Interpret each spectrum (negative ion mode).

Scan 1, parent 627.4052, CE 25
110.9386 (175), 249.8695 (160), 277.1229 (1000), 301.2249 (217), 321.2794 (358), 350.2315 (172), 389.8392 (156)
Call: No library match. Tentative formulas, best first: C33H59N2O7S- (67% of fragment height). tR 5.2 min.

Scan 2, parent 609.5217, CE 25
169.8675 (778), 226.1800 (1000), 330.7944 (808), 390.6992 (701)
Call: Reads as inorganic or metal-containing ion. Confidence 0.65. tR 6.4 min.

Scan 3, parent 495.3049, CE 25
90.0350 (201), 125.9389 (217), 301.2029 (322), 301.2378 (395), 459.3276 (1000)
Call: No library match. Formula: undetermined. Mass differences fit HCl to 459.3276. tR 6.4 min.

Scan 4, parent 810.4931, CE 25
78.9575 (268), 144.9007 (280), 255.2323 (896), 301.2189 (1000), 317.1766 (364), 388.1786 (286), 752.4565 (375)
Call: Ion formula probably C43H73NO11P-. tR 6.7 min.

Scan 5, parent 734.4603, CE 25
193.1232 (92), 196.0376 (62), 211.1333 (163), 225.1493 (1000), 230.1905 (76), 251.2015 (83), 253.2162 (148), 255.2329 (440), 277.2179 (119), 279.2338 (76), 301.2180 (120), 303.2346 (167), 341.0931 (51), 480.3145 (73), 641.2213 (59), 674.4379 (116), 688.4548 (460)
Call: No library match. Formula: undetermined. Mass differences fit CH2O2 to 688.4548, C2H4O2 to 674.4379. tR 7.0 min.

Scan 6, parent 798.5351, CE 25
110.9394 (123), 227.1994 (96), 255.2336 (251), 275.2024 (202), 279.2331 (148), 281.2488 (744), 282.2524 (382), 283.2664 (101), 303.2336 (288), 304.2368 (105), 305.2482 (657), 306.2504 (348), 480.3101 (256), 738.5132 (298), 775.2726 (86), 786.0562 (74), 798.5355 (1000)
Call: The ion is C44H78O10P-. Likely class: Glycerophospholipids. The selected precursor is its M+1 isotope peak. Confidence 0.97. tR 7.9 min.

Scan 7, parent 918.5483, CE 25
112.9846 (1000) "C2H2NaO4-", 790.5417 (25)
Call: Ion formula probably C48H82NNaO12P-. This ion alone may not settle the call. Confidence 0.90. tR 8.3 min.

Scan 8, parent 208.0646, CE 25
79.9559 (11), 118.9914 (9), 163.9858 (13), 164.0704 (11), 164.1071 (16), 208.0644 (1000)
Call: Ion formula probably C7H14NO4S-. tR 8.5 min.

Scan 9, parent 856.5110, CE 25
99.0078 (291) "C4H3O3-", 216.7947 (46), 281.2491 (763) "C18H33O2-", 282.2512 (98), 283.2415 (368), 303.2325 (124) "C20H31O2-", 304.2364 (151), 305.2391 (182), 306.2425 (86), 327.2326 (960) "C22H31O2-", 456.2945 (44) "C22H43NNaO7-", 478.2969 (178) "C30H40NO4-", 788.5225 (1000), 795.5613 (69), 796.5691 (265)
Call: Tentatively the lipid PE 40:7 (C45H76NO8P, [M-H+HCOONa]-). This ion alone may not settle the call. Confidence 0.67. tR 8.8 min.

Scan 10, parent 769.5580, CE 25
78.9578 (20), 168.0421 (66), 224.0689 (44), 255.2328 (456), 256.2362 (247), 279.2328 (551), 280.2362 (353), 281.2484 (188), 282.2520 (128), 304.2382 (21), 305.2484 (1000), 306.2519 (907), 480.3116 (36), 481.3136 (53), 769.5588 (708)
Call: Lipid PE 38:3 (C43H80NO8P, [M-H]-); chains and positions are not fixed. The selected precursor is its M+1 isotope peak. Confidence 0.90. tR 9.2 min.

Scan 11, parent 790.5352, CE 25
140.0108 (47), 168.0424 (24), 196.0378 (34), 241.2171 (124) "C15H29O2-", 253.2173 (38), 255.2327 (267) "C16H31O2-", 259.2431 (72) "C19H31-", 267.2328 (554) "C17H31O2-", 269.2485 (25), 281.2486 (520) "C18H33O2-", 285.2566 (25), 303.2328 (1000) "C20H31O2-", 307.2642 (408) "C20H35O2-", 327.2323 (59) "C22H31O2-", 329.2487 (318) "C22H33O2-", 478.2953 (31), 480.3080 (48), 504.3095 (82) "C25H47NO7P-", 730.5398 (654) "C40H77NO8P- (loss of C3HNa)", 790.5394 (448) "C43H78NNaO8P- (precursor)"
Call: Tentatively the lipid PE 38:3 (C43H80NO8P, [M+Na-2H]-). This ion alone may not settle the call. Confidence 0.61. The spectrum may be mixed. tR 9.2 min.

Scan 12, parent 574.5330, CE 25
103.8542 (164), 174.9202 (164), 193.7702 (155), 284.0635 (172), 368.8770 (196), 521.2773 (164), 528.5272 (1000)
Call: Reads as inorganic or metal-containing ion. Confidence 0.65. tR 9.2 min.

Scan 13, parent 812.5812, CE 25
152.9948 (34), 259.2430 (60) "C19H31-", 283.2641 (46) "C18H35O2-", 284.2681 (25), 303.2328 (1000) "C20H31O2-", 419.2596 (23), 448.3192 (40) "C23H47NO5P-", 466.3301 (146) "C23H49NO6P-", 725.5065 (58), 752.5603 (682) "C43H79NO7P- (loss of C2H4O2)"
Call: Tentatively the lipid PC O-36:4 (C44H82NO7P, [M+HCOO]-). Confidence 0.57. tR 9.3 min.

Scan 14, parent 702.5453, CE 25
78.0601 (30), 78.0648 (19), 78.9577 (18), 140.0114 (16) "C2H7NO4P-", 144.8941 (16), 152.9950 (50) "C3H6O5P-", 178.9087 (11), 241.2167 (121) "C15H29O2-", 241.2397 (14), 253.2172 (35) "C16H29O2-", 255.2332 (122) "C16H31O2-", 267.2329 (277) "C17H31O2-", 281.2491 (155) "C18H33O2-", 301.1970 (12), 301.2337 (35), 317.9324 (11), 403.2637 (29), 421.2749 (17), 434.2698 (18), 702.5436 (1000) "C39H77NO7P- (precursor)"
Call: Ion C39H77NO7P-, likely [M-H]- of C39H78NO7P; structure open. Likely class: Glycerophospholipids. Confidence 0.71. tR 9.5 min.

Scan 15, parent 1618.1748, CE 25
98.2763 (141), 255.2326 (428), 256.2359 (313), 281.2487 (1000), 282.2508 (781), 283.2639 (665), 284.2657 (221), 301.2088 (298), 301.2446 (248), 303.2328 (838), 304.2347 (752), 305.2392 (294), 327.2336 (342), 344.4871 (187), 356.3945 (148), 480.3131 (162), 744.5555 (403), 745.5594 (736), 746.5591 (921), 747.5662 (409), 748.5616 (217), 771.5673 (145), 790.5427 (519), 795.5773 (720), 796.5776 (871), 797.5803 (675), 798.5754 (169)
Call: Ion formula probably C92H167N2O16P2-. This ion alone may not settle the call. Much of the strong signal is not assigned to this ion. tR 9.8 min.

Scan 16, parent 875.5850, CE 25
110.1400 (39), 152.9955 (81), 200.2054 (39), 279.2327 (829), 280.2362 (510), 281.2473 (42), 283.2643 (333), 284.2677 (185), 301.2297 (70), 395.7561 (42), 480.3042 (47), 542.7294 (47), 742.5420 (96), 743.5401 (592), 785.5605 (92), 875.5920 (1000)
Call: Ion formula probably C46H85NO12P-. The selected precursor is its M+1 isotope peak. Confidence 0.84. tR 10.2 min.

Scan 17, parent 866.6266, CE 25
78.9578 (92), 114.9481 (46), 141.9591 (166), 152.9955 (115) "C3H6O5P-", 179.8916 (117), 196.0368 (62), 196.8942 (203), 205.9303 (64), 279.9673 (42), 283.2639 (284) "C18H35O2-", 303.2322 (253) "C20H31O2-", 331.2641 (1000) "C22H35O2-", 419.2554 (79) "C21H40O6P-", 437.2665 (69) "C21H42O7P-", 463.1565 (90), 474.3343 (51) "C25H49NO5P-", 483.1215 (41), 492.3441 (106) "C25H51NO6P-", 544.2116 (56), 546.2301 (280), 564.1733 (46), 711.3134 (45), 723.4910 (45), 764.5256 (65), 806.4197 (645), 806.6054 (851) "C47H85NO7P- (loss of C2H4O2)", 823.4193 (48), 848.4542 (347)
Call: Tentatively the lipid PC O-40:5 (C48H88NO7P, [M+HCOO]-). A better scan would help confirm this. Confidence 0.50. The spectrum may be mixed. tR 10.3 min.

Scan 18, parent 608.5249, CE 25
122.5157 (105), 231.4188 (105), 234.6783 (104), 276.1480 (92), 562.5187 (1000) "C36H68NO3- (loss of CH2O2)"
Call: The ion is C37H70NO5-. Likely class: Sphingolipids. A better scan would help confirm this. Confidence 0.98. tR 10.3 min.

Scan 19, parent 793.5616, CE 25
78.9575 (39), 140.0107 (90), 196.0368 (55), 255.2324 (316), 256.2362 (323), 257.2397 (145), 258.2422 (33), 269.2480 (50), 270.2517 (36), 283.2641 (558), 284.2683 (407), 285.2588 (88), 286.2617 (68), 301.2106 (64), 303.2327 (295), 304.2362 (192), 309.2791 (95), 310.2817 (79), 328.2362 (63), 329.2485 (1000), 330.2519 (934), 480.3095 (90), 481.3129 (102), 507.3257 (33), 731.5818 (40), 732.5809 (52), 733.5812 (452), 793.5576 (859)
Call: Ion formula probably C45H79NO8P-. The selected precursor is its M+1 isotope peak. tR 10.4 min.

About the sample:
Acquired on: Thermo Q Exactive Plus Orbitrap
Study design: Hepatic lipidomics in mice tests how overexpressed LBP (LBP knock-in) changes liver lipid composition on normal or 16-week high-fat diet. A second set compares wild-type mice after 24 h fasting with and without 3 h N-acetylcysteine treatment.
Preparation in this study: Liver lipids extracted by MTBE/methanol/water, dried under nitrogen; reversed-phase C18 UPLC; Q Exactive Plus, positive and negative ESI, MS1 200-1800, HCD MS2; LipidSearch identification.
Run type: pooled QC
Method: negative mode, reversed phase C18
This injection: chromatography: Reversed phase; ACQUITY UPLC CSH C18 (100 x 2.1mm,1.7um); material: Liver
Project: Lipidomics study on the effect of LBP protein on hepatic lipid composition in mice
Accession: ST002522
